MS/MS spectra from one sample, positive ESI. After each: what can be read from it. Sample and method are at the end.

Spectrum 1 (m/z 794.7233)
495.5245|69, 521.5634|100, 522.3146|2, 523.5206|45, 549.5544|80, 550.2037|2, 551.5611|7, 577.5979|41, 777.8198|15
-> The ion is C49H96NO6+. This scan alone may not settle the call. RT = 27.1 min

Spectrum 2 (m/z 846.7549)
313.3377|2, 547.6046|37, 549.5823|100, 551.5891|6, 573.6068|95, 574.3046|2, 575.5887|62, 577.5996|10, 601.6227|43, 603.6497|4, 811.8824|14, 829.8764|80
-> Best ion formula, uncertain: C53H100NO6+. This scan alone may not settle the call. RT = 27.3 min

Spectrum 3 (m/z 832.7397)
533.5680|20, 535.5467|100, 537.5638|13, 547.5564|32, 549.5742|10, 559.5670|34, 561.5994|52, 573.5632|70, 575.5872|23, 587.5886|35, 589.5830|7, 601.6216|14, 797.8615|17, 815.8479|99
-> Best ion formula, uncertain: C52H98NO6+. RT = 27.0 min

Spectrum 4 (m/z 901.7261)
575.5660|8, 577.5811|4, 578.5820|5, 597.5456|96 = C37H73O5+, 598.5176|6, 599.5992|10 = C38H79O4+, 619.5044|11, 621.5544|55, 622.5068|4, 623.5409|7, 645.5482|100 = C41H73O5+, 646.5551|8, 647.5607|9, 883.8771|8
-> Ion C57H98NaO6+, likely [M+Na]+ of C57H98O6; structure open. Likely class: Glycerolipids. This scan alone may not settle the call. RT = 27.2 min

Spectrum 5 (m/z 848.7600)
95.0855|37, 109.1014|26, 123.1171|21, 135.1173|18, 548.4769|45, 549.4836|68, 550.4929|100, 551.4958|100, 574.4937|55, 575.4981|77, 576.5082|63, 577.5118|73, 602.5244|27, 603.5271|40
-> The ion is C53H100NO6+. What was isolated is the M+2 isotope of that ion. RT = 27.2 min

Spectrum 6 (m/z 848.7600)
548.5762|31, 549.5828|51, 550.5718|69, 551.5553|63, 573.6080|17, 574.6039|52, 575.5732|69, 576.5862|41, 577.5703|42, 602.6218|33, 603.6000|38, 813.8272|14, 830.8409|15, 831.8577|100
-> Best ion formula, uncertain: C53H100NO6+. What was isolated is the M+2 isotope of that ion. RT = 27.2 min

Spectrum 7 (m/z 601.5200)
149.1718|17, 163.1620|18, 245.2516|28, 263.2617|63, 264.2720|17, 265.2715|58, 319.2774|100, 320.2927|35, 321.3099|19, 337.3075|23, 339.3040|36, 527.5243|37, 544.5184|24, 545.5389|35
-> Best ion formula, uncertain: C39H69O4+. This scan alone may not settle the call. RT = 27.3 min

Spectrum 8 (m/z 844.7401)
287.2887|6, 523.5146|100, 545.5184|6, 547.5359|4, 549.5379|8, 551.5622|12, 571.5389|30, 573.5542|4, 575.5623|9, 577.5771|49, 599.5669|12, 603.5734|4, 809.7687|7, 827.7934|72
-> Best ion formula, uncertain: C53H98NO6+. RT = 27.1 min

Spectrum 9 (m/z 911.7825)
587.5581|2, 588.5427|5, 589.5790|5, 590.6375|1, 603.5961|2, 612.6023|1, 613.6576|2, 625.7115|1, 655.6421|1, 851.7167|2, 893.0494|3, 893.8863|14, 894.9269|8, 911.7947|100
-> The ion is C57H103N2O6+. This ion alone may not settle the call. RT = 26.9 min

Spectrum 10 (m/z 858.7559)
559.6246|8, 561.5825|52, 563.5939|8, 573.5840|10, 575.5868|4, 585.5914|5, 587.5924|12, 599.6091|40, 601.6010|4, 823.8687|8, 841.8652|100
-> Best ion formula, uncertain: C54H100NO6+. This scan alone may not settle the call. RT = 27.0 min

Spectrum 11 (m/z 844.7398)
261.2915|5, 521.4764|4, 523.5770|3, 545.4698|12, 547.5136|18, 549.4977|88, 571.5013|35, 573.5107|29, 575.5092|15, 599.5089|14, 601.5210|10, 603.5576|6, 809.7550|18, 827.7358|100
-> The ion is C53H98NO6+. This scan alone may not settle the call. RT = 27.0 min

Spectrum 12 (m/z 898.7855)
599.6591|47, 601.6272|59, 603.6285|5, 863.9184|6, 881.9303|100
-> Best ion formula, uncertain: C57H104NO6+. RT = 27.3 min

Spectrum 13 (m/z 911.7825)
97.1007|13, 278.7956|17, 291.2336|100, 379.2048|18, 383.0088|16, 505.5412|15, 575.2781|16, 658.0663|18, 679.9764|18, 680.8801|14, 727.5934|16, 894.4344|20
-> Best ion formula, uncertain: C57H103N2O6+. This ion alone may not settle the call. RT = 26.9 min

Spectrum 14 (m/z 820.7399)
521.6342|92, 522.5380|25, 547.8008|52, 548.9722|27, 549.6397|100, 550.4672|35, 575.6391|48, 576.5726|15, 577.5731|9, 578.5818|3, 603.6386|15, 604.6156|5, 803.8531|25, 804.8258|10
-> The ion is C51H98NO6+. This scan alone may not settle the call. RT = 27.1 min

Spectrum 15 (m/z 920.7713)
293.2086|3, 311.2604|5, 313.3089|8, 573.5379|5, 575.5438|100, 577.5473|4, 599.5668|38 = C40H73NO2+•, 601.5715|4, 621.5883|2, 623.5426|11 = C42H71O3+, 647.5823|20, 649.5974|2, 885.8258|4, 903.8049|55
-> Best ion formula, uncertain: C59H102NO6+. Likely class: Glycerolipids. RT = 27.0 min

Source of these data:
Instrument: LTQ Velos ETD
Study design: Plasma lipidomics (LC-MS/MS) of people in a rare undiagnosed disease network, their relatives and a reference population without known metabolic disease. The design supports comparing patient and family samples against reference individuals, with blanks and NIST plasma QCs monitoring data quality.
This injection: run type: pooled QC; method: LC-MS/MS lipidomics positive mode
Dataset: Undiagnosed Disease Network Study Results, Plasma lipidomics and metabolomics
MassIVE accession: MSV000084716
